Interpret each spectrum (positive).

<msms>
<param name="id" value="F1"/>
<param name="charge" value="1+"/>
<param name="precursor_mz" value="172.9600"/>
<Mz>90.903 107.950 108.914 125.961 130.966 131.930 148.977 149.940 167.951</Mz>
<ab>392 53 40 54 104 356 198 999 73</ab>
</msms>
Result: Reads as inorganic or metal-containing ion. Confidence 0.80. Retention 504 s.

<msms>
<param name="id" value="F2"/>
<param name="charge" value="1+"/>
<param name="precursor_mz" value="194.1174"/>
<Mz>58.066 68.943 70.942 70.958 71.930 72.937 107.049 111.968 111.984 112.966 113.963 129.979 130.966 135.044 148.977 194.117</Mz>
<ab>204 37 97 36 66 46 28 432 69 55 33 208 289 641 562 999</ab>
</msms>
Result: Losses from the precursor: C3H9N to 135.044. Tentatively (4-carboxyphenyl)methyl-trimethylazanium, C[N+](C)(C)Cc1ccc(C(=O)O)cc1 (C11H16NO2, [M]+). Retention 505 s.

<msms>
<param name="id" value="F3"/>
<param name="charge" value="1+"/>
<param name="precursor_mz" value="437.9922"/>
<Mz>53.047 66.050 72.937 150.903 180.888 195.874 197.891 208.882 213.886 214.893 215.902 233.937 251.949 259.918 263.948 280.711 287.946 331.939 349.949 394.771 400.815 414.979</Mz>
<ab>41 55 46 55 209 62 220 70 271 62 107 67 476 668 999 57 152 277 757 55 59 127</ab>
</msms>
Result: Reads as inorganic or metal-containing ion. Confidence 0.80. Retention 506 s.

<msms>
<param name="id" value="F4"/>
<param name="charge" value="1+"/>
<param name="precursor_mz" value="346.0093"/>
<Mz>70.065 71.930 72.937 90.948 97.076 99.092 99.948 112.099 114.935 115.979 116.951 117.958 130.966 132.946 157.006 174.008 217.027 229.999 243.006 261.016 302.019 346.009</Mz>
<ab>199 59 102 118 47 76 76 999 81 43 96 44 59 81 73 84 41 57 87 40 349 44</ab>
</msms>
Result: Probably not a sample metabolite as such: iron adduct ion, FeC10H14N2O8+. Confidence 0.67. Retention 520 s.

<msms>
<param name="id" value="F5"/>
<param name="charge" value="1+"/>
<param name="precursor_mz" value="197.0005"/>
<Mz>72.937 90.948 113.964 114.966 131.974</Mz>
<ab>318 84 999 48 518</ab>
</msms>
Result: Reads as inorganic or metal-containing ion. Confidence 0.80. Retention 500 s.

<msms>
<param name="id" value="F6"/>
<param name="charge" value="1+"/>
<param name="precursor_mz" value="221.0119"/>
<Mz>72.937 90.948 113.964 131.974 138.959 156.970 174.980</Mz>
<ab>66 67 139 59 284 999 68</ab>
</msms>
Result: Reads as inorganic or metal-containing ion. Confidence 0.80. Retention 515 s.

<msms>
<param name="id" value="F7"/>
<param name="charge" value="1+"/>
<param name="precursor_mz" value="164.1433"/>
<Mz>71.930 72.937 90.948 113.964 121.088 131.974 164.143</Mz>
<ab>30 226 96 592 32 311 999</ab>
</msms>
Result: Reads as inorganic or metal-containing ion. Confidence 0.80. Retention 513 s.

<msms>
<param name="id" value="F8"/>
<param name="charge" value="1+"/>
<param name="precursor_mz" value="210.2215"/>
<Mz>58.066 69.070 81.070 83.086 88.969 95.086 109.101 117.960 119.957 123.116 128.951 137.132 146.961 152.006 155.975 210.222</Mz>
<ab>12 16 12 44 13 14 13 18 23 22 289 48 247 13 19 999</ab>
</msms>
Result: Ion formula probably C14H28N+. The call may need more than this one scan. Retention 513 s.

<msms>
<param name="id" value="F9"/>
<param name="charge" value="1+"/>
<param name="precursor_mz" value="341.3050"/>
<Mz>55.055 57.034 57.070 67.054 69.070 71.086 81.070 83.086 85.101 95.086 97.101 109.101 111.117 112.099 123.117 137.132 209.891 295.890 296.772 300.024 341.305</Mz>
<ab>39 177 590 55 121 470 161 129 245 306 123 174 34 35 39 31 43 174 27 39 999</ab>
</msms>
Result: Likely the lipid MG 18:0 (C21H42O4, [M+H-H2O]+). Confidence 0.81. Retention 509 s.

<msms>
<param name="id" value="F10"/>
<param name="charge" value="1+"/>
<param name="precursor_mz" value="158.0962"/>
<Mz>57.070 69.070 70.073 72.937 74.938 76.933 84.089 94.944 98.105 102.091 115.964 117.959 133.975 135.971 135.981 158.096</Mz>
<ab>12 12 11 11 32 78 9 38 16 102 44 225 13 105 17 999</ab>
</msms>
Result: Reads as inorganic or metal-containing ion. Confidence 0.80. Retention 511 s.

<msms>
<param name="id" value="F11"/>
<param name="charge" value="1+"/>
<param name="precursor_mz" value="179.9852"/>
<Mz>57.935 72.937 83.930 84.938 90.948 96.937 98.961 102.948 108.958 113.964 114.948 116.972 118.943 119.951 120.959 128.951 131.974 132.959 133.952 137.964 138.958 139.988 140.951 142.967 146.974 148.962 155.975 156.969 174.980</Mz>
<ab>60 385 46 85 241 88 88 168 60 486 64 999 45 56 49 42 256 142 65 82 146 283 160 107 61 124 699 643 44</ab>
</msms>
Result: Reads as inorganic or metal-containing ion. Confidence 0.80. Retention 521 s.

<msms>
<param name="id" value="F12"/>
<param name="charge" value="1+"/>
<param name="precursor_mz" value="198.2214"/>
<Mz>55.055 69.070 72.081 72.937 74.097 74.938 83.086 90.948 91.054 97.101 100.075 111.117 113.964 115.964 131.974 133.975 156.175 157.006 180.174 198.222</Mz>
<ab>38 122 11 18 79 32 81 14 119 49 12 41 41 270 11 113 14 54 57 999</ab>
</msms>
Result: Ion formula probably C13H28N+. Retention 515 s.

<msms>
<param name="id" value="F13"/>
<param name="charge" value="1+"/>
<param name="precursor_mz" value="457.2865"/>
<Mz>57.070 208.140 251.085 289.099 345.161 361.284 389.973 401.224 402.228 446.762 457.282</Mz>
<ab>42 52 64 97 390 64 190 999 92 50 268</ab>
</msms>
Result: Losses from the precursor: C4H8 to 401.224. Ion formula probably C28H42O3P+. Confidence 0.71. Retention 520 s.
Candidates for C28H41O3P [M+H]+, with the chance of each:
- CC(C)(C)c1cc(C(C)(C)C)c2op(O)oc3c(C(C)(C)C)cc(C(C)(C)C)cc3c2c1, p=27%
- not listed, p=73%

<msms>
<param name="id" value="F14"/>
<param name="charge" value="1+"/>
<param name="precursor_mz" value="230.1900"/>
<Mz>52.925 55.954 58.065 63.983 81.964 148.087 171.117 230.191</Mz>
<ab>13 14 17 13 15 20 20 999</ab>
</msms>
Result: Losses from the precursor: C3H9N to 171.117. Assigned ions: 171.117 C13H15+, 58.065 C3H8N+. Ion formula probably C16H24N+. Retention 513 s.

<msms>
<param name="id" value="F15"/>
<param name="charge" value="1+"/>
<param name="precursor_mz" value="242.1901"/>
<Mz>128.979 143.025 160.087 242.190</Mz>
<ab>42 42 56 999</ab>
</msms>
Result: Ion formula probably C17H24N+. Retention 514 s.

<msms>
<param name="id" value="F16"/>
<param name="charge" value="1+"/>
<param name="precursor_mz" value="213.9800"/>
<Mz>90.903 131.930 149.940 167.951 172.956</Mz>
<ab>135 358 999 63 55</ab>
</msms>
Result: Reads as inorganic or metal-containing ion. Confidence 0.80. Retention 505 s.

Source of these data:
Species: Rattus norvegicus
MS platform: Q Exactive
Preparation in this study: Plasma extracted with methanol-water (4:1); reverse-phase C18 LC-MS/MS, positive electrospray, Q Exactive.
Treatment: prebiotic diet
Strain: Sprague-Dawley
Light cycle: circadian disruption
Extract: methanol-water (4:1)
Material: blood plasma
Method: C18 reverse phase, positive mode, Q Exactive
Time: day 60
Latitude and longitude as deposited: 40.10 N, 102.50 W
Title: ONR Primary - Rat - plasma
Tags: GNPS, ONR, sleep, metabolomics
